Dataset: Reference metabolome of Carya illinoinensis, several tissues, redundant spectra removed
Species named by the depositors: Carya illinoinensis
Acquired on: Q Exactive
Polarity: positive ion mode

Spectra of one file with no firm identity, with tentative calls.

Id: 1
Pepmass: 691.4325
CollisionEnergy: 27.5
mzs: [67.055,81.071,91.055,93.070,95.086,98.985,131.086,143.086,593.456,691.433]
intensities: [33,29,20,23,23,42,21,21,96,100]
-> Losses from the precursor: H3PO4 to 593.456. By mass alone: 143.086 C11H11+, 131.086 C10H11+, 95.086 C7H11+, 93.070 C7H9+, 91.055 C7H7+.

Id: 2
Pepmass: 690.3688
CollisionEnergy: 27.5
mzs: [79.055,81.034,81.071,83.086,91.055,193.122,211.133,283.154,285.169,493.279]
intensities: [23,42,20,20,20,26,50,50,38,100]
label: ["C6H7+","C5H5O+","C6H9+","C6H11+","C7H7+","C12H17O2+","C12H19O3+","C15H23O5+","C15H25O5+","C27H41O8+ (loss of C6H15NO6)"]
-> Tentatively the lipid MGDG 24:5;O4 (C33H52O14, [M+NH4]+). Estimated probability 0.52.

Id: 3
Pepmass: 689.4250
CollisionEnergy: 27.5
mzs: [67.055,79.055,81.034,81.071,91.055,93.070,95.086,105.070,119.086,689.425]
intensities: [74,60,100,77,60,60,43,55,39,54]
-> By mass alone: 119.086 C9H11+, 105.070 C8H9+, 95.086 C7H11+, 93.070 C7H9+, 91.055 C7H7+.

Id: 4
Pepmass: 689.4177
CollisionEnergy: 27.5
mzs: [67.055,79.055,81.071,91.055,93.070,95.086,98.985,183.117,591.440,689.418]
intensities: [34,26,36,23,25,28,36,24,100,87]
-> Losses from the precursor: H3PO4 to 591.440. By mass alone: 95.086 C7H11+, 93.070 C7H9+.

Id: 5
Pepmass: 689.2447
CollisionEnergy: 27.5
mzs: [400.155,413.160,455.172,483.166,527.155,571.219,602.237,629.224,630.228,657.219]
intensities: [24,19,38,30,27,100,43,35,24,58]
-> Losses from the precursor: CH4O to 657.219, C2H4O2 to 629.224. Ranked ion formulas (unconfirmed): C35H37N4O11+ (92% of fragment height).

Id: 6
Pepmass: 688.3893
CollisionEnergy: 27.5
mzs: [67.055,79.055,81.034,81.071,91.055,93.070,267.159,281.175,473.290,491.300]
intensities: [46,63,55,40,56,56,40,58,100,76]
label: ["C5H7+","C6H7+","C5H5O+","C6H9+","C7H7+","C7H9+","C15H23O4+","C16H25O4+",null,"C28H43O7+ (loss of C6H15NO6)"]
-> Likely formula C34H54O13 ([M+NH4]+, ion C34H58NO13+). Estimated probability 0.88.

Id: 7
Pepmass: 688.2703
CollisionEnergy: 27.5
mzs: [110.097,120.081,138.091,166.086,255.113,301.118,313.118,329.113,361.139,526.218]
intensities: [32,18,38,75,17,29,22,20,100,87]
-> Losses from the precursor: C6H10O5 to 526.218. By mass alone: 138.091 C8H12NO+, 120.081 C8H10N+, 110.097 C7H12N+. Ranked ion formulas (unconfirmed): C33H42N3O13+ (97% of fragment height).

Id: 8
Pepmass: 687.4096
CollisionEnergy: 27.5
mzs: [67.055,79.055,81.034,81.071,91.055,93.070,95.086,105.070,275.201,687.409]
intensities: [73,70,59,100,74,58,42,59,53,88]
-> By mass alone: 105.070 C8H9+, 95.086 C7H11+, 93.070 C7H9+, 91.055 C7H7+.

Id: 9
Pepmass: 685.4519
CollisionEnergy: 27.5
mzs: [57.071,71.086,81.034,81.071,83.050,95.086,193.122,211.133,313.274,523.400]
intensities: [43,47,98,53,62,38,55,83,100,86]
label: ["C4H9+","C5H11+","C5H5O+","C6H9+","C5H7O+","C7H11+","C12H17O2+","C12H19O3+","C19H37O3+","C31H55O6+ (loss of C6H10O5)"]
-> Tentative composition C37H65O11+. Estimated probability 0.63.

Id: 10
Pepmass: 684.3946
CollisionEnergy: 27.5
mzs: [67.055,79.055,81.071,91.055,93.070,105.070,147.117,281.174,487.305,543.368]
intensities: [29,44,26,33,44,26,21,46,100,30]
label: ["C5H7+","C6H7+","C6H9+","C7H7+","C7H9+","C8H9+","C11H15+","C16H25O4+","C29H43O6+ (loss of C6H15NO6)","C33H51O6+ (loss of C2H7NO6)"]
-> Likely formula C35H54O12 ([M+NH4]+, ion C35H58NO12+). Estimated probability 0.76.

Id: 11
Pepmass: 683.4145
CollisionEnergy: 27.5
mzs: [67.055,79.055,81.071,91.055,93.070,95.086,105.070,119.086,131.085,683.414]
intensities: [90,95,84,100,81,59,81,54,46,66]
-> By mass alone: 131.085 C10H11+, 119.086 C9H11+, 105.070 C8H9+, 95.086 C7H11+, 93.070 C7H9+, 91.055 C7H7+.

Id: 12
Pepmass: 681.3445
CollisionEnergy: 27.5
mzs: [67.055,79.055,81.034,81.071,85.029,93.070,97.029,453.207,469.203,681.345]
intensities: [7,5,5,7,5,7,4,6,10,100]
label: ["C5H7+","C6H7+","C5H5O+","C6H9+","C4H5O2+","C7H9+","C5H5O2+",null,null,"C33H54NaO13+ (precursor)"]
-> Likely formula C33H54O13 ([M+Na]+, ion C33H54NaO13+). Estimated probability 0.79.

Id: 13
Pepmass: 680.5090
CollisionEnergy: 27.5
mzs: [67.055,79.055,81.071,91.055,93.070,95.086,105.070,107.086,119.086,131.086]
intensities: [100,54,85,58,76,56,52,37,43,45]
label: ["C5H7+","C6H7+","C6H9+","C7H7+","C7H9+","C7H11+","C8H9+","C8H11+","C9H11+","C10H11+"]
-> Tentative composition C39H70NO8+.

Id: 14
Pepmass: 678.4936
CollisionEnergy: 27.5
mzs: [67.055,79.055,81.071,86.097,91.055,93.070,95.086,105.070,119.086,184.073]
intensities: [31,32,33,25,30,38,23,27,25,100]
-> By mass alone: 119.086 C9H11+, 105.070 C8H9+, 91.055 C7H7+, 86.097 C5H12N+.

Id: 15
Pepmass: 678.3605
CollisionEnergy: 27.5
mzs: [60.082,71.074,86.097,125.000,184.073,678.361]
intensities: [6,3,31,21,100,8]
label: ["C3H10N+",null,"C5H12N+","C2H6O4P+","C5H15NO4P+","C32H57NO12P+ (precursor)"]
-> Tentative composition C32H57NO12P+. Estimated probability 0.66.

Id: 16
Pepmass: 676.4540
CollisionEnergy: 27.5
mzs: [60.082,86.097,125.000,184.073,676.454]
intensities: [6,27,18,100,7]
label: ["C3H10N+","C5H12N+","C2H6O4P+","C5H15NO4P+","C35H67NO9P+ (precursor)"]
-> Tentative composition C35H67NO9P+.

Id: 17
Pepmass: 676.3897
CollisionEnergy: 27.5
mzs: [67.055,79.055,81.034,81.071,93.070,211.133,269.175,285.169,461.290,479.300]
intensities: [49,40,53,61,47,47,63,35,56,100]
label: ["C5H7+","C6H7+","C5H5O+","C6H9+","C7H9+","C12H19O3+","C15H25O4+","C15H25O5+",null,"C27H43O7+ (loss of C6H15NO6)"]
-> Likely formula C33H54O13 ([M+NH4]+, ion C33H58NO13+). Estimated probability 0.83.

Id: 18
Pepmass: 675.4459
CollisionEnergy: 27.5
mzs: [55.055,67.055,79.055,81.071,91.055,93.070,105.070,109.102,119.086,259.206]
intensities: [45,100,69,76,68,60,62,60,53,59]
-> By mass alone: 119.086 C9H11+, 109.102 C8H13+, 105.070 C8H9+, 93.070 C7H9+, 91.055 C7H7+.

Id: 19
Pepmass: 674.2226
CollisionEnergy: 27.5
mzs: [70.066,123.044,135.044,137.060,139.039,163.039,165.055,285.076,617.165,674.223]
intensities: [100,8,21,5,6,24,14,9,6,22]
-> By mass alone: 139.039 C7H7O3+, 123.044 C7H7O2+.

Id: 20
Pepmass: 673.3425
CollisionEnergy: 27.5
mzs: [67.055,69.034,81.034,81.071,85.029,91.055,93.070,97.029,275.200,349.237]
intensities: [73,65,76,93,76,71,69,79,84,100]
label: ["C5H7+","C4H5O+","C5H5O+","C6H9+","C4H5O2+","C7H7+","C7H9+","C5H5O2+","C18H27O2+","C21H33O4+"]
-> Tentative composition C33H53O14+. Estimated probability 0.81.

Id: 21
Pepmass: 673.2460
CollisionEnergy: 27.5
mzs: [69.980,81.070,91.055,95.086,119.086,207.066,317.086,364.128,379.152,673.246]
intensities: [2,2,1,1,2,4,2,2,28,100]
label: [null,"C6H9+","C7H7+","C7H11+","C9H11+","C11H11O4+",null,null,"C21H24NaO5+","C32H42NaO14+ (precursor)"]
-> Likely formula C32H42O14 ([M+Na]+, ion C32H42NaO14+). Estimated probability 0.71.

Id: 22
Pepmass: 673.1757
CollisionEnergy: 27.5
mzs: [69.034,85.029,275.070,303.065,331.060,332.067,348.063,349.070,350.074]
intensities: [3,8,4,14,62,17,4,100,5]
label: [null,"C4H5O2+",null,"C19H11O4+","C20H11O5+","C20H12O5+•",null,"C20H13O6+",null]
-> Tentative composition C32H33O16+. Estimated probability 0.73.

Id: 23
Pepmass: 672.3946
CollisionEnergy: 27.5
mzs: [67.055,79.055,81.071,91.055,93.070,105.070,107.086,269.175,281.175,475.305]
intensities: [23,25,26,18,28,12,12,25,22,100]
label: ["C5H7+","C6H7+","C6H9+","C7H7+","C7H9+","C8H9+","C8H11+","C15H25O4+","C16H25O4+","C28H43O6+ (loss of C6H15NO6)"]
-> Likely formula C34H54O12 ([M+NH4]+, ion C34H58NO12+). Estimated probability 0.87.

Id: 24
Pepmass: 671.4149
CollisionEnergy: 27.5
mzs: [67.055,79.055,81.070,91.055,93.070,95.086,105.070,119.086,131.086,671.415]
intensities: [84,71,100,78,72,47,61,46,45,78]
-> By mass alone: 131.086 C10H11+, 119.086 C9H11+, 105.070 C8H9+, 95.086 C7H11+, 93.070 C7H9+, 91.055 C7H7+.

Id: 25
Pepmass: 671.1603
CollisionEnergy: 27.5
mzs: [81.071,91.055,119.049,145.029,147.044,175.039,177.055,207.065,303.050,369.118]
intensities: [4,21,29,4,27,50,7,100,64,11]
label: ["C6H9+","C7H7+","C8H7O+","C9H5O2+","C9H7O2+","C10H7O3+","C10H9O3+","C11H11O4+","C15H11O7+","C17H21O9+"]
-> [M+H]+ of C32H30O16; a weak lead is COc1cc(C=CC(=O)OCC2OC(Oc3c(-c4ccc(O)c(O)c4)oc4cc(O)cc(O)c4c3=O)C(O)C(O)C2O)cc(OC)c1O or something close to it. Likely class: Flavonoids. Estimated probability 0.52.
Candidates for C32H30O16 [M+H]+, with the chance of each: COc1cc(C=CC(=O)OCC2OC(Oc3c(-c4ccc(O)c(O)c4)oc4cc(O)cc(O)c4c3=O)C(O)C(O)C2O)cc(OC)c1O (34%) | COc1cc(C=CC(=O)OCC2OC(Oc3cc(O)c4c(=O)c(O)c(-c5ccc(O)c(O)c5)oc4c3)C(O)C(O)C2O)cc(OC)c1O (in silico) (8%) | not listed (58%)

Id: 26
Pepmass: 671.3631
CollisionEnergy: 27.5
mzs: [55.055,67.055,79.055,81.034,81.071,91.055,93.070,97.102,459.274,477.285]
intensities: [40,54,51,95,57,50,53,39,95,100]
label: ["C4H7+","C5H7+","C6H7+","C5H5O+","C6H9+","C7H7+","C7H9+","C7H13+","C27H39O6+","C27H41O7+ (loss of C7H14O6)"]
-> Likely formula C34H54O13 ([M+H]+, ion C34H55O13+). Estimated probability 0.76.

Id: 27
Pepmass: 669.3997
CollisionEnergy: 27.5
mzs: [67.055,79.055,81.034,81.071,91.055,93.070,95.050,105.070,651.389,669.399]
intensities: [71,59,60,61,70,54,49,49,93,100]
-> Losses from the precursor: H2O to 651.389. By mass alone: 105.070 C8H9+, 95.050 C6H7O+, 93.070 C7H9+, 91.055 C7H7+.

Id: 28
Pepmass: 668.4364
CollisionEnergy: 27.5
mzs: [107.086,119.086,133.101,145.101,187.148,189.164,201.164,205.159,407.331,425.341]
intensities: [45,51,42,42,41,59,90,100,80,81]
label: ["C8H11+","C9H11+","C10H13+","C11H13+","C14H19+","C14H21+","C15H21+","C14H21O+",null,"C29H45O2+"]
-> Likely formula C36H58O10 ([M+NH4]+, ion C36H62NO10+). Likely class: Prenol lipids. Estimated probability 0.97.
Candidates for C36H58O10 [M+NH4]+, with the chance of each: Pedunculoside, CC1CCC2(C(=O)OC3OC(CO)C(O)C(O)C3O)CCC3(C)C(=CCC4C5(C)CCC(O)C(C)(CO)C5CCC43C)C2C1(C)O (12%) | CC1(C)CCC2(C(=O)OC3OC(CO)C(O)C(O)C3O)CCC3(C)C(=CCC4C5(C)CC(O)C(O)C(C)(C)C5CCC43C)C2C1O (7%) | CC1(C)CCC2(C(=O)O)CCC3(C)C(=CCC4C5(C)CC(O)C(OC6OC(CO)C(O)C(O)C6O)C(C)(CO)C5CCC43C)C2C1 (6%) | not listed (75%)

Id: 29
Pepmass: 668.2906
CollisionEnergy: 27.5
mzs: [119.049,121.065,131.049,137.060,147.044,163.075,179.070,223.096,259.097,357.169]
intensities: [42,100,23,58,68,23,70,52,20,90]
label: ["C8H7O+","C8H9O+","C9H7O+","C8H9O2+","C9H7O2+","C10H11O2+","C10H11O3+","C12H15O4+","C15H15O4+","C21H25O5+"]
-> Tentative composition C32H46NO14+. Estimated probability 0.69.

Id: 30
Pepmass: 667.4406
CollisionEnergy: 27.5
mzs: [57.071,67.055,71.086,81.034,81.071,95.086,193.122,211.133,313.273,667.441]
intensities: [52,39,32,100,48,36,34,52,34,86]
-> By mass alone: 95.086 C7H11+.

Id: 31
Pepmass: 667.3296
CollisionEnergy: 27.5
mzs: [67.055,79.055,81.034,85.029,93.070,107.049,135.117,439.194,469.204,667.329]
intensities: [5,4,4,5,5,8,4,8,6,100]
label: ["C5H7+","C6H7+","C5H5O+","C4H5O2+","C7H9+","C7H7O+","C10H15+","C20H32NaO9+","C21H34NaO10+ (loss of C11H18O3)","C32H52NaO13+ (precursor)"]
-> Tentative composition C32H52NaO13+. Estimated probability 0.59.

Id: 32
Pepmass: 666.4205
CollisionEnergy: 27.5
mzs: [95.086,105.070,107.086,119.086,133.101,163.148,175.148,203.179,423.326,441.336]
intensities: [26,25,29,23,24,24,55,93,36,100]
label: ["C7H11+","C8H9+","C8H11+","C9H11+","C10H13+","C12H19+","C13H19+","C15H23+","C29H43O2+","C29H45O3+"]
-> [M+NH4]+ of C36H56O10; a weak lead is CC1(C)CCC2(C(=O)OC3OC(CO)C(O)C(O)C3O)CCC3(C)C(=CCC4C5(C)CCC(O)C(C)(C(=O)O)C5CCC43C)C2C1 or something close to it. Estimated probability 0.51.
Candidates for C36H56O10 [M+NH4]+, with the chance of each: CC1(C)CCC2(C(=O)OC3OC(CO)C(O)C(O)C3O)CCC3(C)C(=CCC4C5(C)CCC(O)C(C)(C(=O)O)C5CCC43C)C2C1 (18%) | not listed (82%)

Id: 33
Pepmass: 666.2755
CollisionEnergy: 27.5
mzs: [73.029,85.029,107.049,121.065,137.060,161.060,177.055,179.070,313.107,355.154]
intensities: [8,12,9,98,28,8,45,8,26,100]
label: ["C3H5O2+","C4H5O2+","C7H7O+","C8H9O+","C8H9O2+","C10H9O2+","C10H9O3+","C10H11O3+","C18H17O5+","C21H23O5+"]
-> Tentative composition C32H44NO14+. Estimated probability 0.55.

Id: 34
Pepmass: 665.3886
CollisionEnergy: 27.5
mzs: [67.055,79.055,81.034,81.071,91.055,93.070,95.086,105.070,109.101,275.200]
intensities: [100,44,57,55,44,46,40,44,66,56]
label: ["C5H7+","C6H7+","C5H5O+","C6H9+","C7H7+","C7H9+","C7H11+","C8H9+","C8H13+","C18H27O2+"]
-> Tentative composition C36H57O11+. Estimated probability 0.81.
